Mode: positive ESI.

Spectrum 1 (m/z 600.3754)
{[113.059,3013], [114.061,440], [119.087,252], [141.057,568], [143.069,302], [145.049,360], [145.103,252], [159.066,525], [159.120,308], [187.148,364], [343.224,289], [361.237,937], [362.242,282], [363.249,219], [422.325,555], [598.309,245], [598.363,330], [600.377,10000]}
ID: Low-mass fragments fit 159.066 C8H7N4+. No formula scored well. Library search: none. Observed at 4.2 min.

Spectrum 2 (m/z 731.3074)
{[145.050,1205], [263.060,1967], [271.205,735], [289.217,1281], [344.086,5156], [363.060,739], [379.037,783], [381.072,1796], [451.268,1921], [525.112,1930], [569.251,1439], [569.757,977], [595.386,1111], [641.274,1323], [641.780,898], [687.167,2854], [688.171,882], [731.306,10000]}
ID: Low-mass fragments fit 145.050 C6H9O4+. No formula scored well. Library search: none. Observed at 4.2 min.

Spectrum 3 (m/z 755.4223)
{[115.075,1054] [C6H11O2+], [127.038,695], [145.048,895], [161.132,1470] [C12H17+], [167.108,927], [253.195,2871] [C19H25+], [254.199,955], [271.206,6509] [C19H27O+], [272.211,1088], [283.241,507] [C21H31+], [289.217,7100] [C19H29O2+], [290.221,1356], [301.250,472], [415.321,623] [C27H43O3+], [451.270,10000] [C25H39O7+], [452.273,3076], [595.384,5488] [C33H55O9+], [596.385,1599]}
ID: Best ion formula, uncertain: C39H63O14+. Likely class: Steroids and steroid derivatives. Estimated probability 0.90. Observed at 4.2 min.

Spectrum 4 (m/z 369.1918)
{[105.071,662], [147.116,1481] [C11H15+], [161.093,485], [161.133,463] [C12H17+], [207.139,10000] [C13H19O2+], [208.142,1459]}
ID: Likely formula C19H28O7 ([M+H]+, ion C19H29O7+). Estimated probability 0.87. Observed at 4.2 min.

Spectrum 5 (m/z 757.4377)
{[115.075,1081] [C6H11O2+], [145.050,1315] [C6H9O4+], [161.132,1180] [C12H17+], [167.106,974] [C10H15O2+], [253.195,2952] [C19H25+], [254.198,719], [271.205,5249] [C19H27O+], [272.207,1063], [289.216,5508] [C19H29O2+], [290.220,1282], [301.253,530] [C21H33O+], [451.270,10000] [C25H39O7+], [452.274,3076], [453.274,578], [595.384,4763] [C33H55O9+], [596.389,1707], [597.393,635], [757.438,2983] [C39H65O14+ (precursor)]}
ID: [M+H]+ of C39H64O14; a weak lead is CC1CCC2(OC1)OC1CC3C4CC(OC5OC(CO)C(OC6OC(CO)C(O)C(O)C6O)C(O)C5O)C5CC(O)CCC5(C)C4CCC3(C)C1C2C or something close to it. Likely class: Steroids and steroid derivatives. Estimated probability 0.51. Observed at 4.2 min.

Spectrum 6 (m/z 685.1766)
{[113.059,1027] [C6H9O2+], [137.066,462], [177.057,820], [271.059,10000] [C15H11O5+], [272.065,1914], [343.231,547], [403.262,522], [433.104,705], [642.385,1549], [643.387,1118], [682.376,486], [683.330,602], [683.381,638]}
ID: Likely formula C33H32O16 ([M+H]+, ion C33H33O16+). Likely class: Flavonoids. This scan alone may not settle the call. Estimated probability 0.78. Observed at 4.3 min.

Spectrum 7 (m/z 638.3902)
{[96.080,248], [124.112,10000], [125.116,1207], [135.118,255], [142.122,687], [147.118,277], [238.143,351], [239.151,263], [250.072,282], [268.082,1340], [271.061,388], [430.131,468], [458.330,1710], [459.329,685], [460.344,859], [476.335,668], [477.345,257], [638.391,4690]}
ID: Low-mass fragments fit 142.122 C8H16NO+, 124.112 C8H14N+. No formula scored well. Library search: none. Observed at 4.3 min.

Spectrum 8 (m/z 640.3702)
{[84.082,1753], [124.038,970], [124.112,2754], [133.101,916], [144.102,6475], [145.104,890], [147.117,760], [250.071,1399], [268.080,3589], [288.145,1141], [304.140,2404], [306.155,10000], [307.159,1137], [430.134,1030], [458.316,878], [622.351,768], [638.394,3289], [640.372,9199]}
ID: Low-mass fragments fit 147.117 C11H15+, 144.102 C7H14NO2+, 133.101 C10H13+, 124.112 C8H14N+. No formula scored well. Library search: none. Observed at 4.3 min.

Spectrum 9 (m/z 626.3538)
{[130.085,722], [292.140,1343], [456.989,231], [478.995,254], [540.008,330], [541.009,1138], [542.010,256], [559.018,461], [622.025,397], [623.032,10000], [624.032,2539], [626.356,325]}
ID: Best ion formula, uncertain: C33H48N5O7+. This scan alone may not settle the call. Much of the strong signal is not assigned to this ion. Observed at 4.3 min.

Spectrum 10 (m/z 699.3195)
{[137.058,335], [145.048,816], [163.061,420] [C6H11O5+], [175.076,467], [177.055,778] [C10H9O3+], [255.214,349], [273.224,314], [274.227,340], [333.063,311], [357.206,408] [C22H29O4+], [363.091,2561], [364.166,380], [365.106,3147] [C12H22NaO11+], [366.106,861], [395.159,943], [579.390,349], [580.394,387], [699.318,10000] [C32H52NaO15+ (precursor)]}
ID: Best ion formula, uncertain: C32H52NaO15+. Estimated probability 0.80. Observed at 4.4 min.

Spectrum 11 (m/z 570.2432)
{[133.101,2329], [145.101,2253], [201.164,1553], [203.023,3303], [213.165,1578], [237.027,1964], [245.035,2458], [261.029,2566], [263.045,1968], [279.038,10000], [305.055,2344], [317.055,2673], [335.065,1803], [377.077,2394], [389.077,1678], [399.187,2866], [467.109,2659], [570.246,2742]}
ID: Low-mass fragments fit 145.101 C11H13+, 133.101 C10H13+. No formula scored well. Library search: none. Observed at 4.4 min.

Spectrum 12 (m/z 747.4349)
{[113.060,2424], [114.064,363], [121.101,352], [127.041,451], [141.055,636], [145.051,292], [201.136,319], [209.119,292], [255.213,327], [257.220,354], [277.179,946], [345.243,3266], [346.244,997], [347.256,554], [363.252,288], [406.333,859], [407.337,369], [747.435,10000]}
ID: Low-mass fragments fit 145.051 C7H5N4+, 121.101 C9H13+, 113.060 C6H9O2+. No formula scored well. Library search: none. Observed at 4.5 min.

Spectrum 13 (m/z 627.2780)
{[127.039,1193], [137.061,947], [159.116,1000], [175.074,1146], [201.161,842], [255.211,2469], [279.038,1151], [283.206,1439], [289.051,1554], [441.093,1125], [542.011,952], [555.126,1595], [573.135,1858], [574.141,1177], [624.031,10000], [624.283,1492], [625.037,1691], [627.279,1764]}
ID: Low-mass fragments fit 159.116 C12H15+, 127.039 C6H7O3+. No formula scored well. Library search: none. Observed at 4.6 min.

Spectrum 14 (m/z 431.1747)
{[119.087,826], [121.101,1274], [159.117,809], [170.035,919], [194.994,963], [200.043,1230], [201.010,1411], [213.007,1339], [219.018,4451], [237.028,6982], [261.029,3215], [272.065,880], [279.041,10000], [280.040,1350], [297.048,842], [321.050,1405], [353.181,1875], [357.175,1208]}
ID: Losses from the precursor: C2H2O3 to 357.175. Low-mass fragments fit 159.117 C12H15+, 121.101 C9H13+. No formula scored well. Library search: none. Observed at 4.6 min.

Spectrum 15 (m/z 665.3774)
{[85.028,412] [C4H5O2+], [119.087,493], [133.102,814] [C10H13+], [137.058,471], [145.049,1087] [C6H9O4+], [177.054,594] [C10H9O3+], [201.162,466], [279.041,557], [344.185,10000] [C20H26NO4+], [345.186,1135], [346.188,487], [622.030,8711], [623.038,1039]}
ID: Best ion formula, uncertain: C36H54N2NaO8+. Another ion of the same compound would help confirm this. Estimated probability 0.80. Observed at 4.7 min.

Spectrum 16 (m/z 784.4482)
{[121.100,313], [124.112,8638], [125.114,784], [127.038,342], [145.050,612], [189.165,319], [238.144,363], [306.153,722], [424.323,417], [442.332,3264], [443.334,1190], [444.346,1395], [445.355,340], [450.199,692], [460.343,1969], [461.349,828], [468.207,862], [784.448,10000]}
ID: Losses from the precursor: C12H20O10 to 460.343. Low-mass fragments fit 124.112 C8H14N+. No formula scored well. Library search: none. Observed at 4.7 min.

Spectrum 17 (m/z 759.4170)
{[109.102,3569], [121.101,2350] [C9H13+], [129.055,5186] [C6H9O3+], [133.102,3113], [145.102,2930], [147.065,3630] [C6H11O4+], [147.118,2319] [C11H15+], [159.118,3640] [C12H15+], [161.133,2505] [C12H17+], [175.149,2917], [187.148,2874] [C14H19+], [189.163,2012] [C14H21+], [199.149,2191] [C15H19+], [201.165,3032], [213.167,2284], [269.227,10000] [C20H29+], [270.231,2515], [287.236,4946] [C20H31O+]}
ID: Likely formula C38H62O15 ([M+H]+, ion C38H63O15+). Likely class: Prenol lipids. Estimated probability 0.81. Observed at 4.7 min.

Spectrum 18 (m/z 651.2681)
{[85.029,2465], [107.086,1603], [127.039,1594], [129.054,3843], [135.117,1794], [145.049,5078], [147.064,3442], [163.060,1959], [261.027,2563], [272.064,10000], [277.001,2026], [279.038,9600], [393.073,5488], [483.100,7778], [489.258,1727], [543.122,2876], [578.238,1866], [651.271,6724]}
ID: Low-mass fragments fit 135.117 C10H15+, 129.054 C6H9O3+, 127.039 C6H7O3+, 85.029 C4H5O2+. No formula scored well. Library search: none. Observed at 4.7 min.

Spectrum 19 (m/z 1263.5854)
{[85.029,533] [C4H5O2+], [127.039,764] [C6H7O3+], [129.054,2634] [C6H9O3+], [145.049,4187] [C6H9O4+], [147.065,8198] [C6H11O4+], [163.060,5811] [C6H11O5+], [255.087,953] [C12H15O6+], [271.243,2749] [C20H31+], [272.244,504], [273.097,3145] [C12H17O7+], [289.092,742] [C12H17O8+], [291.109,509], [309.118,10000] [C12H21O9+], [310.121,1293], [325.113,6543] [C12H21O10+], [326.117,975], [417.301,554] [C26H41O4+], [471.171,1979] [C18H31O14+]}
ID: [M+H]+ of C56H94O31; a weak lead is C=CC(C)(CCC=C(C)CCC=C(C)CCC=C(C)COC1OC(COC2OC(C)C(O)C(O)C2O)C(O)C(O)C1OC1OC(CO)C(O)C(O)C1O)OC1OC(CO)C(OC2OC(CO)C(O)C(O)C2O)C(O)C1OC1OC(CO)C(O)C(O)C1O or something close to it. Likely class: Prenol lipids. Estimated probability 0.51. Observed at 4.7 min.

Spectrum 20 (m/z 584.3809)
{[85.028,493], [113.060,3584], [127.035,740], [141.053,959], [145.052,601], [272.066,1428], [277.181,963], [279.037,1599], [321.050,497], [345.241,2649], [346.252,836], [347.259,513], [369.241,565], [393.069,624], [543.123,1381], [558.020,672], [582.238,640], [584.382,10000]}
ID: Low-mass fragments fit 113.060 C6H9O2+, 85.028 C4H5O2+. No formula scored well. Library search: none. Observed at 4.8 min.

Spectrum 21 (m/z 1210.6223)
{[84.082,365] [C5H10N+], [129.054,474] [C6H9O3+], [144.102,419] [C7H14NO2+], [147.065,315] [C6H11O4+], [271.243,156], [306.154,453] [C13H24NO7+], [450.199,1262] [C19H32NO11+], [451.204,292], [466.191,806] [C19H32NO12+], [467.197,175], [468.208,7310] [C19H34NO12+], [469.211,1460], [470.215,296], [614.266,272], [756.451,173], [1064.559,177], [1065.570,154], [1210.622,10000] [C57H96NO26+ (precursor)]}
ID: Best ion formula, uncertain: C57H96NO26+. Estimated probability 0.54. Observed at 4.8 min.

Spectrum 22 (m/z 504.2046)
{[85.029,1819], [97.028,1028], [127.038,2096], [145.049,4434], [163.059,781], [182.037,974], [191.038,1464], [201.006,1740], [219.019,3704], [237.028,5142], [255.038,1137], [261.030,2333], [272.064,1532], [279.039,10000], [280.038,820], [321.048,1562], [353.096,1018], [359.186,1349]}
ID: Low-mass fragments fit 145.049 C6H9O4+, 97.028 C5H5O2+, 85.029 C4H5O2+. No formula scored well. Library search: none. Observed at 4.8 min.

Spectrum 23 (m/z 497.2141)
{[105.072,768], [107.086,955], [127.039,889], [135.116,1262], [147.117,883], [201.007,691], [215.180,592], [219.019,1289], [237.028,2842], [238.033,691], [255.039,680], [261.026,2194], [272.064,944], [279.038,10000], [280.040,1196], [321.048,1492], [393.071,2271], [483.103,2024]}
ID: Low-mass fragments fit 147.117 C11H15+, 135.116 C10H15+, 127.039 C6H7O3+, 107.086 C8H11+. No formula scored well. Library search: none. Observed at 4.9 min.

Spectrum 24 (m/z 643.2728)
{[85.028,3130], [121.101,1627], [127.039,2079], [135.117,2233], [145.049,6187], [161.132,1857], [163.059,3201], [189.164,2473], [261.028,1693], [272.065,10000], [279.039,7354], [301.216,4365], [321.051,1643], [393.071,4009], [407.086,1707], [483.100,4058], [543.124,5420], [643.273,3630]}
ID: Low-mass fragments fit 161.132 C12H17+, 135.117 C10H15+, 127.039 C6H7O3+, 121.101 C9H13+, 85.028 C4H5O2+. No formula scored well. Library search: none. Observed at 4.9 min.

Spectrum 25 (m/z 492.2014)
{[121.065,4233] [C8H9O+], [137.059,5723] [C8H9O2+], [201.055,5532] [C12H9O3+], [265.086,2167] [C17H13O3+], [277.086,2942] [C18H13O3+], [290.057,1835] [C18H10O4+•], [293.081,2499] [C18H13O4+], [294.088,1239] [C18H14O4+•], [305.081,9199] [C19H13O4+], [306.085,2339], [307.097,3328] [C19H15O4+], [322.086,1270], [325.107,10000] [C19H17O5+], [326.110,1906], [337.108,8896] [C20H17O5+], [338.111,2050], [462.192,3350] [C27H28NO6+], [492.202,1830] [C28H30NO7+ (precursor)]}
ID: [M+H]+ of C28H29NO7; best candidate, uncertain: COc1cc(C2Oc3c(OC)cc(C=CC(=O)NCCc4ccc(O)cc4)cc3C2CO)ccc1O. Likely class: 2-arylbenzofuran flavonoids. Estimated probability 0.53. Observed at 4.9 min.
Ranked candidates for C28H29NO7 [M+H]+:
  0.53 COc1cc(C2Oc3c(OC)cc(C=CC(=O)NCCc4ccc(O)cc4)cc3C2CO)ccc1O
  0.47 something else

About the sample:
Source given for the study: food metagenome
MS platform: maXis
Sample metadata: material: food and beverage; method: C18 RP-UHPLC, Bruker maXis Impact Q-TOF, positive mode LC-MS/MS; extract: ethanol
Title: Global Foodomics dataset 3500
MassIVE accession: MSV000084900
